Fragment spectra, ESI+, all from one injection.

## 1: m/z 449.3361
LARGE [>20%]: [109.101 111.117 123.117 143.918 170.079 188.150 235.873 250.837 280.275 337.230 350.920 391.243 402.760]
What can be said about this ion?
Best ion formula, uncertain: C26H45N2O4+. A better scan would help confirm this. Retention 79.5 min.

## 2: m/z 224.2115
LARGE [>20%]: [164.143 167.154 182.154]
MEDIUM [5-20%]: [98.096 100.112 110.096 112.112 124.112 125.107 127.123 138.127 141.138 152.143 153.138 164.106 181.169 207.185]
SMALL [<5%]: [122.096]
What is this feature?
Ion C13H26N3+, likely [M+H]+ of C13H25N3; structure open. Retention 79.6 min.
Candidates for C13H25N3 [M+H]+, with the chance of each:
- CC(C)C1N2CC3(C)CN1CC(C)(C2)C3N: 0.11
- something else: 0.89
Peak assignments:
- 207.185 = C13H23N2+ (NH3 lost)
- 181.169 = C11H21N2+ (C2H5N lost)
- 167.154 = C10H19N2+ (C3H7N lost)
- 164.143 = C11H18N+ (C2H8N2 lost)
- 153.138 = C9H17N2+ (C4H9N lost)
- 152.143 = C10H18N+ (C3H8N2 lost)
- 141.138 = C8H17N2+ (C5H9N lost)
- 138.127 = C9H16N+ (C4H10N2 lost)
- 127.123 = C7H15N2+ (C6H11N lost)
- 125.107 = C7H13N2+ (C6H13N lost)
- 124.112 = C8H14N+
- 122.096 = C8H12N+
- 112.112 = C7H14N+
- 110.096 = C7H12N+
- 100.112 = C6H14N+
- 98.096 = C6H12N+

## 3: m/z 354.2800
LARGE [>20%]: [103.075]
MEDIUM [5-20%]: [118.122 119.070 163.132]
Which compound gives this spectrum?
Fragments with one fitting formula: 163.132 C8H19O3+, 119.070 C5H11O3+, 118.122 C6H16NO+. Retention 79.9 min.

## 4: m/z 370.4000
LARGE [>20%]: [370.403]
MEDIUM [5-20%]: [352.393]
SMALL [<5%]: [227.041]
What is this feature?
Best ion formula, uncertain: C24H52NO+. Retention 79.9 min.
Peak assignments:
- 370.403 = C24H52NO+ (precursor)
- 352.393 = C24H50N+ (H2O lost)

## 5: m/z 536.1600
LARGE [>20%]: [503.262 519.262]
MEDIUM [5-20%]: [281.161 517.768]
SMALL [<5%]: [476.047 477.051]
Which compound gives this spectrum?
Likely siloxane background ion. A better scan would help confirm this. Retention 80.0 min.

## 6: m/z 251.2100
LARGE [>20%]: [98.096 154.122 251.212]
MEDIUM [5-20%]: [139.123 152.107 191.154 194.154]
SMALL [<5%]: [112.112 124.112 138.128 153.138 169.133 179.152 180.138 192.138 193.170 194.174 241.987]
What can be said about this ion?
Candidate ion formulas, none certain: C15H27N2O+ (85% of fragment height). The first would be C15H26N2O as [M+H]+. Under C15H27N2O+: fragments: 194.154 C12H20NO+, 193.170 C12H21N2+, 192.138 C12H18NO+, 191.154 C12H19N2+, 180.138 C11H18NO+, 169.133 C9H17N2O+, 154.122 C9H16NO+, 153.138 C9H17N2+, 152.107 C9H14NO+, 139.123 C8H15N2+, 138.128 C9H16N+, 124.112 C8H14N+, 112.112 C7H14N+, 98.096 C6H12N+. Retention 80.0 min.

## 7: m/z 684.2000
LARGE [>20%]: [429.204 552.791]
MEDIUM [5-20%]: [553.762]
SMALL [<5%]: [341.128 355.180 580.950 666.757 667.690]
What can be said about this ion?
Likely siloxane background ion. A better scan would help confirm this. Retention 80.1 min.

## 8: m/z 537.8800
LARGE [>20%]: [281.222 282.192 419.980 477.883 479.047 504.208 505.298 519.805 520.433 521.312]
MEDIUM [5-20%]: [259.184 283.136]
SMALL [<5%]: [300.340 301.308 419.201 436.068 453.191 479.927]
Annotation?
Likely inorganic or metal-containing ion. A better scan would help confirm this. Retention 80.2 min.

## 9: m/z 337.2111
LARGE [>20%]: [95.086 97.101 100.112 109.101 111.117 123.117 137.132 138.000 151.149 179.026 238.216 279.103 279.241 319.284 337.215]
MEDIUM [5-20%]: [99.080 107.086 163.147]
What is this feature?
Fragments with one fitting formula: 163.147 C12H19+, 151.149 C11H19+, 137.132 C10H17+, 123.117 C9H15+, 111.117 C8H15+, 109.101 C8H13+, 107.086 C8H11+, 100.112 C6H14N+, 99.080 C6H11O+, 97.101 C7H13+, 95.086 C7H11+. Retention 80.2 min.

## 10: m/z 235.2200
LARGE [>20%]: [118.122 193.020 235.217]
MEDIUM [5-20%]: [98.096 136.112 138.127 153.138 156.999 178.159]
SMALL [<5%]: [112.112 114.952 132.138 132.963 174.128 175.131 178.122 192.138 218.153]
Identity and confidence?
No annotation. Retention 80.2 min.

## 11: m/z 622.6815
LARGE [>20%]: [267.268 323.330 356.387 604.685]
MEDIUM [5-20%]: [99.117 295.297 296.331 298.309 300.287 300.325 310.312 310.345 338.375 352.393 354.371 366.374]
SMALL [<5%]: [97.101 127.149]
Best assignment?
Likely inorganic or metal-containing ion. A better scan would help confirm this. Retention 80.3 min.

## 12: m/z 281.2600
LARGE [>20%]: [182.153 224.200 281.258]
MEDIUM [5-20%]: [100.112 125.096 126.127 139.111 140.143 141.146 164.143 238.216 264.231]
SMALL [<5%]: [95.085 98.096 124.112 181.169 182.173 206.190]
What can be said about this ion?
Ion C17H33N2O+, likely [M+H]+ of C17H32N2O; structure open. Retention 80.3 min.
Peak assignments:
- 281.258 = C17H33N2O+ (precursor)
- 264.231 = C17H30NO+ (NH3 lost)
- 238.216 = C15H28NO+ (C2H5N lost)
- 224.200 = C14H26NO+ (C3H7N lost)
- 206.190 = C14H24N+ (C3H9NO lost)
- 182.153 = C11H20NO+ (C6H13N lost)
- 181.169 = C11H21N2+
- 164.143 = C11H18N+
- 140.143 = C9H18N+
- 139.111 = C9H15O+
- 126.127 = C8H16N+
- 125.096 = C8H13O+
- 124.112 = C8H14N+
- 100.112 = C6H14N+
- 98.096 = C6H12N+
- 95.085 = C7H11+

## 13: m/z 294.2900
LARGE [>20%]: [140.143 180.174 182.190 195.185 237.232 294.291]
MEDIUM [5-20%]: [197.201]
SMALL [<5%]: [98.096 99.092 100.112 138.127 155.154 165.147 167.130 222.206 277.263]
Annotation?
Ion C18H36N3+, likely [M+H]+ of C18H35N3; structure open. Retention 80.3 min.
Peak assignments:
- 294.291 = C18H36N3+ (precursor)
- 237.232 = C15H29N2+ (C3H7N lost)
- 197.201 = C12H25N2+ (C6H11N lost)
- 195.185 = C12H23N2+ (C6H13N lost)
- 182.190 = C12H24N+
- 180.174 = C12H22N+
- 140.143 = C9H18N+

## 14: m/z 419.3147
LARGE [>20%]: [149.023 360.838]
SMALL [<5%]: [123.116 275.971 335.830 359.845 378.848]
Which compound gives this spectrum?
Ion C26H43O4+, likely [M+H]+ of C26H42O4; structure open. Some main peaks are unassigned, so the spectrum may be mixed. Retention 80.5 min.

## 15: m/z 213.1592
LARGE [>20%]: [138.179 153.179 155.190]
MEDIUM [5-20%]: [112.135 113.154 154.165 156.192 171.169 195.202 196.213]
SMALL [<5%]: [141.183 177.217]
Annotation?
Best ion formula, uncertain: C11H21N2O2+. Some main peaks are unassigned, so the spectrum may be mixed. Retention 80.7 min.

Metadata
Organism: Homo sapiens
MS platform: LTQ Orbitrap Velos
Method: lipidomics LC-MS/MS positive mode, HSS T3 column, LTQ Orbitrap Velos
Material: primary human airway epithelial cells
Treatment: mock infection
Time: 12 h
Dataset: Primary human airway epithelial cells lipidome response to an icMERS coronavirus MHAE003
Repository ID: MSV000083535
